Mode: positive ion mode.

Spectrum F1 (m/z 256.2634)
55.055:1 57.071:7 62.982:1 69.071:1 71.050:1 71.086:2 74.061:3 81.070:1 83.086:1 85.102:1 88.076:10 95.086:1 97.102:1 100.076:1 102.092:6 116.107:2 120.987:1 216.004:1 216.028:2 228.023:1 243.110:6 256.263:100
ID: Likely Palmitamide, CCCCCCCCCCCCCCCC(N)=O or a close isomer (C16H33NO, [M+H]+). Likely class: Fatty Acyls. Observed at 612 s. Energy setting: 40.
Structure candidates for C16H33NO [M+H]+, most likely first: Palmitamide, CCCCCCCCCCCCCCCC(N)=O, p=0.85; other, p=0.15
Peak formulas, by exact mass: 256.263 C16H34NO+ precursor; 116.107 C6H14NO+ (loss of C10H20); 102.092 C5H12NO+ (loss of C11H22); 100.076 C5H10NO+ (loss of C11H24); 97.102 C7H13+ (loss of C9H21NO); 95.086 C7H11+ (loss of C9H23NO); 88.076 C4H10NO+ (loss of C12H24); 85.102 C6H13+ (loss of C10H21NO); 83.086 C6H11+ (loss of C10H23NO); 81.070 C6H9+ (loss of C10H25NO); 74.061 C3H8NO+ (loss of C13H26); 71.086 C5H11+ (loss of C11H23NO); 71.050 C4H7O+ (loss of C12H27N); 69.071 C5H9+ (loss of C11H25NO); 57.071 C4H9+ (loss of C12H25NO); 55.055 C4H7+

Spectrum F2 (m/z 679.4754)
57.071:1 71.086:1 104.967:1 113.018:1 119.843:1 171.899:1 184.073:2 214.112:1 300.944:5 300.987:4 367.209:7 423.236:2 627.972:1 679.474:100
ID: Ion formula probably C37H68NaO9+. This ion alone may not settle the call. Observed at 612 s. Energy setting: 40.

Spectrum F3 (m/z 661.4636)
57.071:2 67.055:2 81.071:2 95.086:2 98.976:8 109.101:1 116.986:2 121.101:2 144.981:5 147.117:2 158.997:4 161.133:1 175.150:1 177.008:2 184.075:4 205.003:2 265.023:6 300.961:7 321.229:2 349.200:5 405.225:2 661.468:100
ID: Small ions: 161.133 C12H17+, 147.117 C11H15+, 121.101 C9H13+, 109.101 C8H13+, 95.086 C7H11+, 81.071 C6H9+, 67.055 C5H7+, 57.071 C4H9+. No confident formula. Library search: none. Observed at 612 s. Energy setting: 40.

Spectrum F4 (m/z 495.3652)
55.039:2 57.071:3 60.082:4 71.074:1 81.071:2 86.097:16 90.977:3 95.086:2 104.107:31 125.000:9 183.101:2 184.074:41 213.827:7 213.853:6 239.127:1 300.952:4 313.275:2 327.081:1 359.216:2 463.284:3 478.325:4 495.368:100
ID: Small ions: 104.107 C5H14NO+, 95.086 C7H11+, 86.097 C5H12N+, 60.082 C3H10N+, 57.071 C4H9+. Often a marker: 104.107 (choline); isomers are possible. No confident formula. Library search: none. Observed at 613 s. Energy setting: 40.

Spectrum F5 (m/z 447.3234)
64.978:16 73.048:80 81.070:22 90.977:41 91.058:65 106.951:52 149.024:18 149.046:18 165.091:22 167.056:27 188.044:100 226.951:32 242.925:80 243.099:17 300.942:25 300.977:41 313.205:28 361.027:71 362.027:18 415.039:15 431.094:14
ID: Ion formula probably C29H44NaO2+. This ion alone may not settle the call. The spectrum may be mixed. Observed at 613 s. Energy setting: 40.

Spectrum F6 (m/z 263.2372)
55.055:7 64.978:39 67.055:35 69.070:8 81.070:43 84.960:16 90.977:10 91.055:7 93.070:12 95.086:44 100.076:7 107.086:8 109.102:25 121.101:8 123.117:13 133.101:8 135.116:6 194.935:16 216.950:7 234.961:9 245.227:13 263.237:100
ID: Composition C18H31O+; not identified further. Likely class: Fatty Acyls. Observed at 613 s. Energy setting: 40.
Peak formulas, by exact mass: 263.237 C18H31O+ precursor; 245.227 C18H29+ (loss of H2O); 135.116 C10H15+ (loss of C8H16O); 133.101 C10H13+ (loss of C8H18O); 123.117 C9H15+ (loss of C9H16O); 121.101 C9H13+ (loss of C9H18O); 109.102 C8H13+ (loss of C10H18O); 107.086 C8H11+ (loss of C10H20O); 95.086 C7H11+ (loss of C11H20O); 93.070 C7H9+ (loss of C11H22O); 91.055 C7H7+ (loss of C11H24O); 81.070 C6H9+ (loss of C12H22O); 69.070 C5H9+ (loss of C13H22O); 67.055 C5H7+ (loss of C13H24O); 55.055 C4H7+

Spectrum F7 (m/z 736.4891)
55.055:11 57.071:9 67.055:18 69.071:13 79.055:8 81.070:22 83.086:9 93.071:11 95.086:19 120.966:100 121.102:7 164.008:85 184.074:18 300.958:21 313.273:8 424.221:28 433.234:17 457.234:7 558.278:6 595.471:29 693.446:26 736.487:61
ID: Composition C39H72NNaO8P+; not identified further. Likely class: Glycerophospholipids. Observed at 613 s. Energy setting: 40.
Peak formulas, by exact mass: 736.487 C39H72NNaO8P+ precursor; 693.446 C37H67NaO8P+ (loss of C2H5N); 595.471 C37H64NaO4+ (loss of C2H8NO4P); 457.234 C21H39NaO7P+; 433.234 C19H39NaO7P+; 313.273 C19H37O3+; 164.008 C2H8NNaO4P+; 121.102 C9H13+; 95.086 C7H11+; 93.071 C7H9+; 83.086 C6H11+; 81.070 C6H9+; 79.055 C6H7+; 69.071 C5H9+; 67.055 C5H7+; 57.071 C4H9+; 55.055 C4H7+

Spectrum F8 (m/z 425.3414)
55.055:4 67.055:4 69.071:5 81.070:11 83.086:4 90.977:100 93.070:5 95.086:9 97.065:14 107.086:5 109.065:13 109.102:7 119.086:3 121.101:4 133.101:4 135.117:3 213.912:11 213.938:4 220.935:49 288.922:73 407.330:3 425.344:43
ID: Ion formula probably C29H45O2+. A better scan would help confirm this. Some main peaks are unassigned, so the spectrum may be mixed. The spectrum may be mixed. Observed at 614 s. Energy setting: 40.

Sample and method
Species: Triticum aestivum
Mass spectrometer: Thermo Q Exactive HF-X Orbitrap
Run details: method: positive polarity, C18; extract: 80% methanol; strain: Zhengmai 7698; material: grain; cultivar: ZM7698; chromatography: Reversed phase; Thermo Hypersil GOLD C18 (100 x 2.1mm, 1.9um)
Data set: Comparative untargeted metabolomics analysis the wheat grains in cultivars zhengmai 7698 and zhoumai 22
